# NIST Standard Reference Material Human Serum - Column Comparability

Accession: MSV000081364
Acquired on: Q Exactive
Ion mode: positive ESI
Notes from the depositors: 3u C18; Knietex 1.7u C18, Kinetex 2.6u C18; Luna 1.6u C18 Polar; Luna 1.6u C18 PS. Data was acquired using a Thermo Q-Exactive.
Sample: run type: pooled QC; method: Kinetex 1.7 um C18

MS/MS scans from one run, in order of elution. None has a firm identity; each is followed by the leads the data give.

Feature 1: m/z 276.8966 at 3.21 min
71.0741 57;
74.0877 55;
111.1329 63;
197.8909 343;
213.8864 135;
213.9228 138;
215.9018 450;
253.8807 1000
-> Reads as inorganic or metal-containing ion. Confidence 0.80.

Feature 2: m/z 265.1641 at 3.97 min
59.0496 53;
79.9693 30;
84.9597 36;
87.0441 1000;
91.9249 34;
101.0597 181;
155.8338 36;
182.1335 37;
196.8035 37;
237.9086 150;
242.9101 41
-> Ion formula probably C12H25O6+. Another ion of the same compound would help confirm this. Confidence 0.60.
Peaks: 59.0496 C3H7O+; 87.0441 C4H7O2+; 101.0597 C5H9O2+

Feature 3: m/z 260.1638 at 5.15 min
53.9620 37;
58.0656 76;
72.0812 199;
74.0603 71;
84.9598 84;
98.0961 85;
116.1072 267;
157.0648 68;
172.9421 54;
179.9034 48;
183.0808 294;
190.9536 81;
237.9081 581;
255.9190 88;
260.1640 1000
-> Ion C16H22NO2+, likely [M+H]+ of C16H21NO2; structure open. Confidence 0.98.
Peaks: 58.0656 C3H8N+; 72.0812 C4H10N+; 74.0603 C3H8NO+; 98.0961 C6H12N+; 116.1072 C6H14NO+; 157.0648 C11H9O+; 183.0808 C13H11O+; 260.1640 C16H22NO2+ (precursor)

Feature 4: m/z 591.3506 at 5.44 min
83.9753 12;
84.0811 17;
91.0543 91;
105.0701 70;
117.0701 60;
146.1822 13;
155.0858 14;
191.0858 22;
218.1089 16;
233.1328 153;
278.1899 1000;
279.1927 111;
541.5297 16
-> Tentative formulas, best first: C28H51N2O11+ (score 0.09, explains 90%). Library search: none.

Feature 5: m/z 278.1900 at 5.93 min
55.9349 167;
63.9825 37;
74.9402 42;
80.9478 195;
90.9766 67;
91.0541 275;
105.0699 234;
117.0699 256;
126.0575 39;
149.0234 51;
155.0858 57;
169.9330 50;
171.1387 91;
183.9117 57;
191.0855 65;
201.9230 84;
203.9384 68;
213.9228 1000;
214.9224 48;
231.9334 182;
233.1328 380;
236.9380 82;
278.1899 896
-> Ion formula C20H24N+; adduct and structure open.

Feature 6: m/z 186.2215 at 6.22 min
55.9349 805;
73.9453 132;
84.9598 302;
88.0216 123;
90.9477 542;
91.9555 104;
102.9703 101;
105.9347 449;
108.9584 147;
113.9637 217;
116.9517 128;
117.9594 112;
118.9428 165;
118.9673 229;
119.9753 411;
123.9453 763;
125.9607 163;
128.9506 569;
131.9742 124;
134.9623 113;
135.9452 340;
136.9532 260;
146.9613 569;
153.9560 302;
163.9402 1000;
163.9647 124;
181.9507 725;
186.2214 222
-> Ion formula probably C12H28N+. This spectrum alone may not be enough to confirm it. Much of the strong signal is not assigned to this ion.

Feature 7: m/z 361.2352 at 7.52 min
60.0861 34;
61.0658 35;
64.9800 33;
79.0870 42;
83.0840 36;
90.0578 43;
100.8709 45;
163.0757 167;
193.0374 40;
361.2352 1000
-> Ion formula probably C20H34NaO4+. Another ion of the same compound would help confirm this.

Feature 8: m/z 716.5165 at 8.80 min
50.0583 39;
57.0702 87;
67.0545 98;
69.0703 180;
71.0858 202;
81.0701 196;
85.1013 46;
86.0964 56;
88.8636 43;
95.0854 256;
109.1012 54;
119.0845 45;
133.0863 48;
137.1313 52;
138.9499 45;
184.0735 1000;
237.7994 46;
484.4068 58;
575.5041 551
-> Formula: undetermined. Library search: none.
